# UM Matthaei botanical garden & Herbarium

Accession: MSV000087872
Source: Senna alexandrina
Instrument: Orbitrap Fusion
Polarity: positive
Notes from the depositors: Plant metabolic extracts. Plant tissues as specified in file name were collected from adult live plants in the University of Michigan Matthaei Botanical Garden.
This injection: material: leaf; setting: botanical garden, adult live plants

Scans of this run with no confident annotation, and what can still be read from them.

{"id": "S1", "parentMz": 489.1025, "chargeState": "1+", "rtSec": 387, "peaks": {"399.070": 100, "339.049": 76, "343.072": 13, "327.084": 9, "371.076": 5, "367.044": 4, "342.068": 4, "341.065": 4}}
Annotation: Ranked ion formulas (unconfirmed): C15H25N2O14S+ (91% of fragment height). Top candidate: [M+H]+ of C15H24N2O14S. Under C15H25N2O14S+: assigned ions: 399.070 C12H19N2O11S+, 371.076 C11H19N2O10S+, 367.044 C11H15N2O10S+, 342.068 C10H16NO12+, 339.049 C10H15N2O9S+, 327.084 C10H19N2O8S+.

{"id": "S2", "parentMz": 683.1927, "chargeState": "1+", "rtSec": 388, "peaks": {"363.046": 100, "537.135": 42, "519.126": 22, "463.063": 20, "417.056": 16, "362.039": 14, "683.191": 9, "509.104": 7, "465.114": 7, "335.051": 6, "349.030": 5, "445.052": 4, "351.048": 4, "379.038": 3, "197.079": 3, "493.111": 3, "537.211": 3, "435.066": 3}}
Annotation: Ranked ion formulas (unconfirmed): C29H35N2O17+ (97% of fragment height). Under C29H35N2O17+: fragments: 537.135 C23H25N2O13+, 519.126 C23H23N2O12+, 509.104 C21H21N2O13+, 465.114 C20H21N2O11+, 463.063 C19H15N2O12+, 445.052 C19H13N2O11+, 417.056 C18H13N2O10+, 363.046 C15H11N2O9+, 351.048 C14H11N2O9+. Losses from the precursor: C6H10O4 to 537.135.

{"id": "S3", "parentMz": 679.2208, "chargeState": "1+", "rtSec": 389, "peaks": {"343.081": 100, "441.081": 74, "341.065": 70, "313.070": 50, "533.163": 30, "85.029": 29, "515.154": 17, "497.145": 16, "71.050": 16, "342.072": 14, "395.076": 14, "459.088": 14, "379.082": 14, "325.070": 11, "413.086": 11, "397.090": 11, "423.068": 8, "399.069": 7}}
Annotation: Likely formula C32H38O16 ([M+H]+, ion C32H39O16+).
Annotated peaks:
- 533.163: C26H29O12+ (C6H10O4 lost)
- 515.154: C26H27O11+ (C6H12O5 lost)
- 497.145: C26H25O10+ (C6H14O6 lost)
- 441.081: C22H17O10+
- 413.086: C21H17O9+
- 397.090: C21H17O8+
- 395.076: C21H15O8+
- 379.082: C21H15O7+
- 343.081: C18H15O7+
- 342.072: C18H14O7+•
- 341.065: C18H13O7+
- 325.070: C18H13O6+
- 85.029: C4H5O2+
- 71.050: C4H7O+

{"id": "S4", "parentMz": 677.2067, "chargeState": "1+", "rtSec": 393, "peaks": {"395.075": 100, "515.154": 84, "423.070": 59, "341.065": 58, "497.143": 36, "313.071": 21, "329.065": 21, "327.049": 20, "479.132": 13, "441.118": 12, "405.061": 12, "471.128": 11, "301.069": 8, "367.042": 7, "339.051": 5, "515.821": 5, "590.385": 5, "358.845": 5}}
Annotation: Tentative composition C32H37O16+.
Annotated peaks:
- 515.154: C26H27O11+ (C6H10O5 lost)
- 497.143: C26H25O10+ (C6H12O6 lost)
- 479.132: C26H23O9+ (C6H14O7 lost)
- 471.128: C24H23O10+
- 441.118: C23H21O9+
- 423.070: C22H15O9+
- 395.075: C21H15O8+
- 341.065: C18H13O7+
- 339.051: C18H11O7+
- 329.065: C17H13O7+
- 327.049: C17H11O7+

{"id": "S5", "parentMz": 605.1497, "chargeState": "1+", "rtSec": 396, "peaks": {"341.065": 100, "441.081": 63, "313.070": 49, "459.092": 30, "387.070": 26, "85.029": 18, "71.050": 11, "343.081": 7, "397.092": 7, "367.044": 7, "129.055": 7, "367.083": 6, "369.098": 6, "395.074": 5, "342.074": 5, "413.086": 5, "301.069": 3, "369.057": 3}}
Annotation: Likely formula C28H28O15 ([M+H]+, ion C28H29O15+). Class: Flavonoids.
Annotated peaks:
- 459.092: C22H19O11+ (C6H10O4 lost)
- 441.081: C22H17O10+ (C6H12O5 lost)
- 413.086: C21H17O9+ (C7H12O6 lost)
- 397.092: C21H17O8+
- 387.070: C19H15O9+
- 369.098: C20H17O7+
- 367.083: C20H15O7+
- 367.044: C19H11O8+
- 343.081: C18H15O7+
- 341.065: C18H13O7+
- 129.055: C6H9O3+
- 85.029: C4H5O2+
- 71.050: C4H7O+

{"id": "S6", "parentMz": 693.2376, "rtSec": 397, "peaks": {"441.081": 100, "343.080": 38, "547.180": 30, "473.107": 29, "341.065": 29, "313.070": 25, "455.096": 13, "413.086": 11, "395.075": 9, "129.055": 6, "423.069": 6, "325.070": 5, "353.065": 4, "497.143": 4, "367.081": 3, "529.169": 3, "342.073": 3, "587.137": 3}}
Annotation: Ranked ion formulas (unconfirmed): C33H41O16+ (94% of fragment height). Top candidate: [M+H]+ of C33H40O16. Under C33H41O16+: fragments: 547.180 C27H31O12+, 497.143 C26H25O10+, 473.107 C23H21O11+, 455.096 C23H19O10+, 441.081 C22H17O10+, 413.086 C21H17O9+, 395.075 C21H15O8+, 353.065 C19H13O7+, 343.080 C18H15O7+, 341.065 C18H13O7+, 325.070 C18H13O6+, 129.055 C6H9O3+. Losses from the precursor: C6H10O4 to 547.180.

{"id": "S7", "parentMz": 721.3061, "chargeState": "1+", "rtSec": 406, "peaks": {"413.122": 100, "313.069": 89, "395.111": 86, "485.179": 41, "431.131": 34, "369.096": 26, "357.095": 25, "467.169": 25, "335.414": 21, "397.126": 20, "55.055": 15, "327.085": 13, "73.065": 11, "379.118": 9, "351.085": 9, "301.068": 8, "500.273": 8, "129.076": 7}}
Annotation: By mass alone: 73.065 C4H9O+, 55.055 C4H7+.

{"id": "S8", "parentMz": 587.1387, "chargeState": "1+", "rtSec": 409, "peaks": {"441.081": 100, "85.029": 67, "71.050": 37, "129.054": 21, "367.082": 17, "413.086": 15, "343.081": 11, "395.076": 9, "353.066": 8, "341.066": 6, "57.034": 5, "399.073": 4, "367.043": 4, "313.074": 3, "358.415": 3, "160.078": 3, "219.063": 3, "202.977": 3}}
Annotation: Losses from the precursor: C6H10O4 to 441.081. By mass alone: 85.029 C4H5O2+, 71.050 C4H7O+, 57.034 C3H5O+.

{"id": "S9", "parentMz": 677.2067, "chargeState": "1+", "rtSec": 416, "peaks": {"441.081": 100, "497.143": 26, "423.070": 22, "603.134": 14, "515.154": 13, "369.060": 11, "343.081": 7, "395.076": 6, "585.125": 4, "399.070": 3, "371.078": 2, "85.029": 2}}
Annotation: Ranked ion formulas (unconfirmed): C32H37O16+ (86% of fragment height); C30H38NaO16+ (86% of fragment height). Top candidate: [M+H]+ of C32H36O16. Under C32H37O16+: main product ions: 603.134 C28H27O15+, 515.154 C26H27O11+, 497.143 C26H25O10+, 441.081 C22H17O10+, 423.070 C22H15O9+, 395.076 C21H15O8+, 369.060 C19H13O8+, 343.081 C18H15O7+. Losses from the precursor: C6H10O5 to 515.154, C6H12O6 to 497.143.

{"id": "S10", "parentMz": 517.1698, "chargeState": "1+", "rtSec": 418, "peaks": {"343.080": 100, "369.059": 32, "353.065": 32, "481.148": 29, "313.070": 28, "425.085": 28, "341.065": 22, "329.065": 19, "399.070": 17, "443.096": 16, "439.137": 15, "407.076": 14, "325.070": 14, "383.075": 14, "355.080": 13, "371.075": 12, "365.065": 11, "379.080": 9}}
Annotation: Likely formula C26H28O11 ([M+H]+, ion C26H29O11+).
Annotated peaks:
- 481.148: C26H25O9+ (2 H2O lost)
- 443.096: C22H19O10+ (C4H10O lost)
- 439.137: C24H23O8+ (C2H6O3 lost)
- 399.070: C20H15O9+ (C6H14O2 lost)
- 383.075: C20H15O8+ (C6H14O3 lost)
- 371.075: C19H15O8+ (C7H14O3 lost)
- 369.059: C19H13O8+ (C7H16O3 lost)
- 355.080: C19H15O7+ (C7H14O4 lost)
- 353.065: C19H13O7+ (C7H16O4 lost)
- 343.080: C18H15O7+ (C8H14O4 lost)
- 341.065: C18H13O7+ (C8H16O4 lost)
- 329.065: C17H13O7+ (C9H16O4 lost)
- 325.070: C18H13O6+ (C8H16O5 lost)

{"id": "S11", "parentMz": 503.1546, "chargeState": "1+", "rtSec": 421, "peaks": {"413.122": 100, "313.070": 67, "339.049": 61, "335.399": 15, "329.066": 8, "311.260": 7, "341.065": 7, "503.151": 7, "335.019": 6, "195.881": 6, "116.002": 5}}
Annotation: Tentative composition C25H27O11+. A better scan would help confirm this.
Annotated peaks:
- 503.151: C25H27O11+ (precursor)
- 413.122: C22H21O8+ (C3H6O3 lost)
- 341.065: C18H13O7+ (C7H14O4 lost)
- 339.049: C18H11O7+ (C7H16O4 lost)
- 329.066: C17H13O7+ (C8H14O4 lost)

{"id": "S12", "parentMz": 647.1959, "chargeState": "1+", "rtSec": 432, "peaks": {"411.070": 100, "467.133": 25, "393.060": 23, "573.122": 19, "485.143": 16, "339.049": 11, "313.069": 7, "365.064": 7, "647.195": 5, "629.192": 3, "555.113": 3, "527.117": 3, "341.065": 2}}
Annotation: Tentative composition C31H35O15+.
Annotated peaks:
- 647.195: C31H35O15+ (precursor)
- 573.122: C27H25O14+ (C4H10O lost)
- 485.143: C25H25O10+ (C6H10O5 lost)
- 467.133: C25H23O9+ (C6H12O6 lost)
- 411.070: C21H15O9+
- 393.060: C21H13O8+
- 365.064: C20H13O7+
- 339.049: C18H11O7+

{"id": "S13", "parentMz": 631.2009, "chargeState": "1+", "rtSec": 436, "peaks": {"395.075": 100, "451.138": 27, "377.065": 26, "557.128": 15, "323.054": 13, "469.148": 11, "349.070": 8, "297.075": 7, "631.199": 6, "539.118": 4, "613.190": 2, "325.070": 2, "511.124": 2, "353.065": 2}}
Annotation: Likely formula C31H34O14 ([M+H]+, ion C31H35O14+).
Annotated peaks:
- 631.199: C31H35O14+ (precursor)
- 557.128: C27H25O13+ (C4H10O lost)
- 469.148: C25H25O9+ (C6H10O5 lost)
- 451.138: C25H23O8+ (C6H12O6 lost)
- 395.075: C21H15O8+
- 377.065: C21H13O7+
- 349.070: C20H13O6+
- 323.054: C18H11O6+
- 297.075: C17H13O5+

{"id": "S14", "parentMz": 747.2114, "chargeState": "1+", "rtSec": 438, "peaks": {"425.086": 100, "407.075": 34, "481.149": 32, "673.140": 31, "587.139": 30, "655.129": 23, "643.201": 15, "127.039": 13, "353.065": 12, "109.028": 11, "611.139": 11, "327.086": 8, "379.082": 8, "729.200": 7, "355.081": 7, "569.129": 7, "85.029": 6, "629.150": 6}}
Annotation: Ranked ion formulas (unconfirmed): C35H39O18+ (94% of fragment height). Top candidate: [M+H]+ of C35H38O18. Under C35H39O18+: peaks explained: 729.200 C35H37O17+, 673.140 C31H29O17+, 643.201 C32H35O14+, 629.150 C30H29O15+, 611.139 C30H27O14+, 587.139 C28H27O14+, 569.129 C28H25O13+, 481.149 C26H25O9+, 425.086 C22H17O9+, 407.075 C22H15O8+, 379.082 C21H15O7+, 355.081 C19H15O7+, 353.065 C19H13O7+, 327.086 C18H15O6+, 127.039 C6H7O3+, 109.028 C6H5O2+, 85.029 C4H5O2+.

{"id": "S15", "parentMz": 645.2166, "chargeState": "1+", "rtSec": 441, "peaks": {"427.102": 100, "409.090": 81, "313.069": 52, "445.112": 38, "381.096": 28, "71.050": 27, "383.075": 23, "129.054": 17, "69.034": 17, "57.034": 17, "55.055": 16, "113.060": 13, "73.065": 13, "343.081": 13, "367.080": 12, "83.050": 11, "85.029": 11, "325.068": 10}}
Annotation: Tentative composition C32H37O14+.
Annotated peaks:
- 445.112: C22H21O10+
- 427.102: C22H19O9+
- 409.090: C22H17O8+
- 383.075: C20H15O8+
- 381.096: C21H17O7+
- 367.080: C20H15O7+
- 343.081: C18H15O7+
- 129.054: C6H9O3+
- 113.060: C6H9O2+
- 85.029: C4H5O2+
- 83.050: C5H7O+
- 73.065: C4H9O+
- 71.050: C4H7O+
- 69.034: C4H5O+
- 57.034: C3H5O+
- 55.055: C4H7+

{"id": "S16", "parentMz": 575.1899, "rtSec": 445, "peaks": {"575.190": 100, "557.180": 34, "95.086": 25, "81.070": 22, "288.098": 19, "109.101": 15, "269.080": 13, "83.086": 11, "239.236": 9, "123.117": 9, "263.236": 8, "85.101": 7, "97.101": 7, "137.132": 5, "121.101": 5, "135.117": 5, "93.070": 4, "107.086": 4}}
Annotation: Possibly a dimer of the ion at 288.098. Ranked ion formulas (unconfirmed): C32H31O10+ (97% of fragment height); C30H32NaO10+ (100% of fragment height); C26H36ClO12+ (100% of fragment height). Under C32H31O10+: fragments: 557.180 C32H29O9+, 269.080 C16H13O4+, 137.132 C10H17+, 135.117 C10H15+, 123.117 C9H15+, 121.101 C9H13+, 109.101 C8H13+, 107.086 C8H11+, 97.101 C7H13+, 95.086 C7H11+, 93.070 C7H9+, 85.101 C6H13+, 83.086 C6H11+, 81.070 C6H9+. Losses from the precursor: H2O to 557.180.
